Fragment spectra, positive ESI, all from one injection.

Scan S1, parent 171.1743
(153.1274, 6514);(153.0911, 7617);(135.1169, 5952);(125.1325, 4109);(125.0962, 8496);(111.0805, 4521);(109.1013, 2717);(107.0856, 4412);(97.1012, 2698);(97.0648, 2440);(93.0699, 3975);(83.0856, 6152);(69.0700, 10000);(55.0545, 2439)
C11H23O+; most likely C11H22O as [M+H]+. No structure assigned. tR 382 s.

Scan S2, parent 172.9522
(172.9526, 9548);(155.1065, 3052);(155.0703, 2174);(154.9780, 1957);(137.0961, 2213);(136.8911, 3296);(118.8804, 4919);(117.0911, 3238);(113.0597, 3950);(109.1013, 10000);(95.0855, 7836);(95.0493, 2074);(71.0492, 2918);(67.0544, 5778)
No confident formula. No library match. tR 382 s.

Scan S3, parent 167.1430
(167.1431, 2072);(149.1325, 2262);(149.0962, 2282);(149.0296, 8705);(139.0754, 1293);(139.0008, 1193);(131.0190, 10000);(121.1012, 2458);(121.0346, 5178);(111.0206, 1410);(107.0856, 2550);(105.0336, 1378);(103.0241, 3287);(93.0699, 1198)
Ion formula probably C11H19O+. tR 382 s.

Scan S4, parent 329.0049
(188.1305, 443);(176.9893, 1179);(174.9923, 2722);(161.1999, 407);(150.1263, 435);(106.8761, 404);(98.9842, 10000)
Ion formula probably C9H19Cl3O4P+. The selected precursor is its M+2 isotope peak. Confidence 0.72. tR 384 s.

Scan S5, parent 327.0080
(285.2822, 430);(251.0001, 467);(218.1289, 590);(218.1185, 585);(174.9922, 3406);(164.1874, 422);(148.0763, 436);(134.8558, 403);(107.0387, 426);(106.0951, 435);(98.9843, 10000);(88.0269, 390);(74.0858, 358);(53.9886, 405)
Ion formula probably C9H19Cl3O4P+. This spectrum alone may not be enough to confirm it. Confidence 0.82. tR 386 s.

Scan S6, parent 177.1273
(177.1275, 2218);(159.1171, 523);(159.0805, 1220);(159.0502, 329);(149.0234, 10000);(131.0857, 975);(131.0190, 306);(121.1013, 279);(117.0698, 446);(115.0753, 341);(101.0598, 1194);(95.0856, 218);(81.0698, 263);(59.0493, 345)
Ion formula C12H17O+; adduct and structure open. Another ion of the same compound would help confirm this. Much of the strong signal is not assigned to this ion. tR 392 s.

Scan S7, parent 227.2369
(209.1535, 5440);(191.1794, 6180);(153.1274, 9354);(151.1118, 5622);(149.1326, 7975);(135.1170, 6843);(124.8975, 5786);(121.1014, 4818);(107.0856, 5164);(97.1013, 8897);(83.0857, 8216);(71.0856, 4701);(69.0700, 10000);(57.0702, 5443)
C15H31O+; most likely C15H30O as [M+H]+. No structure assigned. tR 393 s.

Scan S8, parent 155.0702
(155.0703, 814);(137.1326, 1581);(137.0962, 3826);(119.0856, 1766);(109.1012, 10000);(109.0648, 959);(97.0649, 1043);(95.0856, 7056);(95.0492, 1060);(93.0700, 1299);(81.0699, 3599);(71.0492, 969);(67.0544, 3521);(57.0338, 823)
Ion formula C8H11O3+; adduct and structure open. Confidence 1.00. tR 393 s.
Fragment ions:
m/z 57.0338 C3H5O+ loss of C5H6O2
m/z 67.0544 C5H7+ loss of C3H4O3
m/z 71.0492 C4H7O+ loss of C4H4O2
m/z 81.0699 C6H9+ loss of C2H2O3
m/z 93.0700 C7H9+ loss of CH2O3
m/z 95.0492 C6H7O+ loss of C2H4O2
m/z 97.0649 C6H9O+ loss of C2H2O2
m/z 109.0648 C7H9O+ loss of CH2O2
m/z 155.0703 precursor

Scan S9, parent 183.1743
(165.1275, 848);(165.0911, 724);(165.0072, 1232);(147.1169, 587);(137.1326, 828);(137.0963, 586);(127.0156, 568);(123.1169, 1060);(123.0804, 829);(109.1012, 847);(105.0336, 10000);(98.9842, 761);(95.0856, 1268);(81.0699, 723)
C12H23O+; most likely C12H22O as [M+H]+. No structure assigned. Much of the strong signal is not assigned to this ion. tR 394 s.

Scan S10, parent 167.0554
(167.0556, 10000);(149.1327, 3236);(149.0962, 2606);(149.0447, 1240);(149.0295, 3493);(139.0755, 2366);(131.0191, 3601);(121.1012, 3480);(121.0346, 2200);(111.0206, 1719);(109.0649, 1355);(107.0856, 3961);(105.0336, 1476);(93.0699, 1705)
Precursor loses H2O to 149.0447. Fragments with one fitting formula: 149.0447 C5H9O5+. No confident formula. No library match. tR 395 s.

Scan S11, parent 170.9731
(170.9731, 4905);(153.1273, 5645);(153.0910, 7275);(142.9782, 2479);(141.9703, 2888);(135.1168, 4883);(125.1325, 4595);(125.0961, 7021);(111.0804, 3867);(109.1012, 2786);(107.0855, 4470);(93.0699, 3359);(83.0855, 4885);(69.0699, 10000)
Precursor loses CO to 142.9782. No confident formula. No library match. tR 397 s.

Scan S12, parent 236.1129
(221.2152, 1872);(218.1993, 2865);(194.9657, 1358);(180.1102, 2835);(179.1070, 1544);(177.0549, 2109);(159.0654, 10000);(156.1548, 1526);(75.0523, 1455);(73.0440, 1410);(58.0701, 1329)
[M+NH4]+ of C9H14O6; best candidate, uncertain: triacetin, CC(=O)OCC(COC(C)=O)OC(C)=O. tR 404 s.

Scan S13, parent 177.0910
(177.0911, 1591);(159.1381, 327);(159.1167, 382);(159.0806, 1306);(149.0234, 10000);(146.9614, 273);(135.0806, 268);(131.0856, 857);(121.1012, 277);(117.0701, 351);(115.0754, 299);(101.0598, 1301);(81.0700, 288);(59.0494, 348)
Ion formula C11H13O2+; adduct and structure open. Much of the strong signal is not assigned to this ion. tR 406 s.

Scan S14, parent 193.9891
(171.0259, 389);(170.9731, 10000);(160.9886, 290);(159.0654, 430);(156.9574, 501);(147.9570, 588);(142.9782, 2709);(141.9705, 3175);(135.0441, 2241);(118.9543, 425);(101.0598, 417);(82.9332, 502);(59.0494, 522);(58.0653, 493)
Likely inorganic or metal-containing ion. Confidence 0.80. tR 406 s.

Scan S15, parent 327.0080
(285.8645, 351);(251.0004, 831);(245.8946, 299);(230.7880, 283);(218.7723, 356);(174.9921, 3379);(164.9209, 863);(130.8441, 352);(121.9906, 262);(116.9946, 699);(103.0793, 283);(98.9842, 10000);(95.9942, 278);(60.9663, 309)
Ion formula probably C9H19Cl3O4P+. This spectrum alone may not be enough to confirm it. Confidence 0.81. tR 407 s.

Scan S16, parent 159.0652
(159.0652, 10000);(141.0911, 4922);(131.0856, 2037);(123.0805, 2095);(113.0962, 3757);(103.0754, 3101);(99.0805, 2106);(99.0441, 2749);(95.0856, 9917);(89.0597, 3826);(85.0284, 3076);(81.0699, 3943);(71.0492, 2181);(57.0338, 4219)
C7H11O4+; most likely C7H10O4 as [M+H]+. No structure assigned. Confidence 0.84. tR 409 s.
Fragment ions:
m/z 57.0338 C3H5O+ loss of C4H6O3
m/z 71.0492 C4H7O+ loss of C3H4O3
m/z 81.0699 C6H9+ loss of CH2O4
m/z 85.0284 C4H5O2+ loss of C3H6O2
m/z 89.0597 C4H9O2+ loss of C3H2O2
m/z 99.0441 C5H7O2+ loss of C2H4O2
m/z 103.0754 C5H11O2+ loss of C2O2
m/z 159.0652 precursor

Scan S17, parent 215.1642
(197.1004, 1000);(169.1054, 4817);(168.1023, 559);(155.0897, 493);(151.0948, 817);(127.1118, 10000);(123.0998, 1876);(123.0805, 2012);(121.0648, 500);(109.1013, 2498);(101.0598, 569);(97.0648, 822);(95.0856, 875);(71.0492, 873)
C12H23O3+; most likely C12H22O3 as [M+H]+. No structure assigned. Confidence 0.80. tR 411 s.
Fragment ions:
m/z 71.0492 C4H7O+ loss of C8H16O2
m/z 95.0856 C7H11+ loss of C5H12O3
m/z 97.0648 C6H9O+ loss of C6H14O2
m/z 101.0598 C5H9O2+ loss of C7H14O
m/z 109.1013 C8H13+ loss of C4H10O3
m/z 127.1118 C8H15O+ loss of C4H8O2

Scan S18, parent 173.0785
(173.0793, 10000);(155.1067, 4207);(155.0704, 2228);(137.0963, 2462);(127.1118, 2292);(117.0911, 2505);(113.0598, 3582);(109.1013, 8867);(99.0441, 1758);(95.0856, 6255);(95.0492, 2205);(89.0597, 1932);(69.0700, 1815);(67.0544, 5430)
C6H14NaO4+; most likely C6H14O4 as [M+Na]+. No structure assigned. tR 412 s.

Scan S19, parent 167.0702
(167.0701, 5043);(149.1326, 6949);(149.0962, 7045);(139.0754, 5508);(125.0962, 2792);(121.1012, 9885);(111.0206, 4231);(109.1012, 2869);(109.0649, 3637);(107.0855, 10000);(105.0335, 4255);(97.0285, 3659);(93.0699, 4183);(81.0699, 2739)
C9H11O3+; most likely C9H10O3 as [M+H]+. No structure assigned. Confidence 0.79. tR 415 s.
Fragment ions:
m/z 81.0699 C6H9+ loss of C3H2O3
m/z 93.0699 C7H9+ loss of C2H2O3
m/z 97.0285 C5H5O2+ loss of C4H6O
m/z 105.0335 C7H5O+ loss of C2H6O2
m/z 109.0649 C7H9O+ loss of C2H2O2
m/z 139.0754 C8H11O2+ loss of CO
m/z 167.0701 precursor
Possible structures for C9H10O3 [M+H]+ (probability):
3-phenyllactic acid, O=C(O)C(O)Cc1ccccc1, p=0.05
COC(C(=O)O)c1ccccc1, p=0.05
other, p=0.90

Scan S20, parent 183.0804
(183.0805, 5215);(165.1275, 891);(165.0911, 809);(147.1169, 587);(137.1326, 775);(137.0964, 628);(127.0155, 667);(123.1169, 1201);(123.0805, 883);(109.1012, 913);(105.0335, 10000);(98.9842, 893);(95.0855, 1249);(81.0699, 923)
[M+H]+ of C13H10O; a weak lead is Benzophenone, O=C(c1ccccc1)c1ccccc1 or something close to it. Confidence 0.50. tR 416 s.
Fragment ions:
m/z 105.0335 C7H5O+ loss of C6H6
m/z 183.0805 precursor
Possible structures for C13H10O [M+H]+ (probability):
Benzophenone, O=C(c1ccccc1)c1ccccc1, p=0.36
other, p=0.64

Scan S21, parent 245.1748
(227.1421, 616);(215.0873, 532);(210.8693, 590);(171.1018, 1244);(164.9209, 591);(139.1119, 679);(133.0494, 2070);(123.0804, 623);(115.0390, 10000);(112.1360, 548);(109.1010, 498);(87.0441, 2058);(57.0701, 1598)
C13H25O4+; most likely C13H24O4 as [M+H]+. No structure assigned. Likely class: Fatty Acyls. Confidence 0.78. tR 417 s.
Fragment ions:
m/z 57.0701 C4H9+ loss of C9H16O4
m/z 87.0441 C4H7O2+ loss of C9H18O2
m/z 109.1010 C8H13+ loss of C5H12O4
m/z 115.0390 C5H7O3+ loss of C8H18O
m/z 123.0804 C8H11O+ loss of C5H14O3
m/z 133.0494 C5H9O4+ loss of C8H16
m/z 139.1119 C9H15O+ loss of C4H10O3
m/z 171.1018 C9H15O3+ loss of C4H10O

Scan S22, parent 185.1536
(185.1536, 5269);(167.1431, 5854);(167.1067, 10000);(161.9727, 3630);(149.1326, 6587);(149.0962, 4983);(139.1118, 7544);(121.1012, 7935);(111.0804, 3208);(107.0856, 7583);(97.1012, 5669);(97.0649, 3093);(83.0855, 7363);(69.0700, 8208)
Ion formula C11H21O2+; adduct and structure open. Confidence 1.00. tR 418 s.
Fragment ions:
m/z 69.0700 C5H9+ loss of C6H12O2
m/z 83.0855 C6H11+ loss of C5H10O2
m/z 97.0649 C6H9O+ loss of C5H12O
m/z 97.1012 C7H13+ loss of C4H8O2
m/z 107.0856 C8H11+ loss of C3H10O2
m/z 111.0804 C7H11O+ loss of C4H10O
m/z 121.1012 C9H13+ loss of C2H8O2
m/z 139.1118 C9H15O+ loss of C2H6O
m/z 149.1326 C11H17+ loss of 2 H2O
m/z 167.1431 C11H19O+ loss of H2O
m/z 185.1536 precursor

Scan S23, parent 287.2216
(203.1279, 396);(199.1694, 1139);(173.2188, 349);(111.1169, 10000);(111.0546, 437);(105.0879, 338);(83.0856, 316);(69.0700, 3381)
[M+H]+ of C16H30O4; probably 2,2,4-Trimethyl-1,3-pentadienol diisobutyrate, CC(C)C(=O)OCC(C)(C)C(OC(=O)C(C)C)C(C)C or a near isomer. Likely class: Carboxylic acids and derivatives. Confidence 0.73. tR 419 s.
Fragment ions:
m/z 69.0700 C5H9+
m/z 111.1169 C8H15+ loss of C8H16O4
m/z 199.1694 C12H23O2+ loss of C4H8O2
Possible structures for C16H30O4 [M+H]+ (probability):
2,2,4-Trimethyl-1,3-pentadienol diisobutyrate, CC(C)C(=O)OCC(C)(C)C(OC(=O)C(C)C)C(C)C, p=0.46
other, p=0.54

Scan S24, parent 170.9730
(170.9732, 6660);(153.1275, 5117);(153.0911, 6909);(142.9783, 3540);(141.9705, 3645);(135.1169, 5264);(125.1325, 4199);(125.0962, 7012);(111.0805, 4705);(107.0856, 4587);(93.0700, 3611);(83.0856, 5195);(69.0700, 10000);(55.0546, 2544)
Precursor loses CO to 142.9783. No confident formula. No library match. tR 419 s.

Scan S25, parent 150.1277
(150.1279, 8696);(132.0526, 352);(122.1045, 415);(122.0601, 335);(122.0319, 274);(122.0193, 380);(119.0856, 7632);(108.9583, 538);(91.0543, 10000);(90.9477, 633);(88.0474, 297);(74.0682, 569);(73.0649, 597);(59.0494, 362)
Ion formula probably C10H16N+. This spectrum alone may not be enough to confirm it. Confidence 0.77. tR 419 s.
Fragment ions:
m/z 91.0543 C7H7+ loss of C3H9N
m/z 119.0856 C9H11+ loss of CH5N
m/z 150.1279 precursor

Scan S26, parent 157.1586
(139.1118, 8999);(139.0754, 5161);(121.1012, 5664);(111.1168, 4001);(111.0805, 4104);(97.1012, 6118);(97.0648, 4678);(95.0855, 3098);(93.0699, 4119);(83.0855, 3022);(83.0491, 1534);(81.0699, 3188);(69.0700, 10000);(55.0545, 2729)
C10H21O+; most likely C10H20O as [M+H]+. No structure assigned. tR 420 s.

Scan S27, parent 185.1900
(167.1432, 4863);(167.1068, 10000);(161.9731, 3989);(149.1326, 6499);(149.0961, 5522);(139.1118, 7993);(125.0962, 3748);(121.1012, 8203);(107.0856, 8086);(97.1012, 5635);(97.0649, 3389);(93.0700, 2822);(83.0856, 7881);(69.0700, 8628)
C12H25O+; most likely C12H24O as [M+H]+. No structure assigned. Much of the strong signal is not assigned to this ion. tR 423 s.

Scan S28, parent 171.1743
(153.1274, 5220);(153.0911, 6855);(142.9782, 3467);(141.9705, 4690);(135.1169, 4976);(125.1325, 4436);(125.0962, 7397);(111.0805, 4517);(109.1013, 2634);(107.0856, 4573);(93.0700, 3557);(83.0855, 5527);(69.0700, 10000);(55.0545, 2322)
C11H23O+; most likely C11H22O as [M+H]+. No structure assigned. Much of the strong signal is not assigned to this ion. tR 424 s.

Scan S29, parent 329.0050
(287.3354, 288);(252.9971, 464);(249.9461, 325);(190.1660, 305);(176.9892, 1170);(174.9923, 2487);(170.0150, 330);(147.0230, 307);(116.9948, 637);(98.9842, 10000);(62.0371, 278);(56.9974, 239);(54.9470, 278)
Candidate ion formulas, none certain: C8H11Cl2N4O6+ 0.09. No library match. tR 428 s.

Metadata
Method: laboratory 24
Run type: blank
Dataset: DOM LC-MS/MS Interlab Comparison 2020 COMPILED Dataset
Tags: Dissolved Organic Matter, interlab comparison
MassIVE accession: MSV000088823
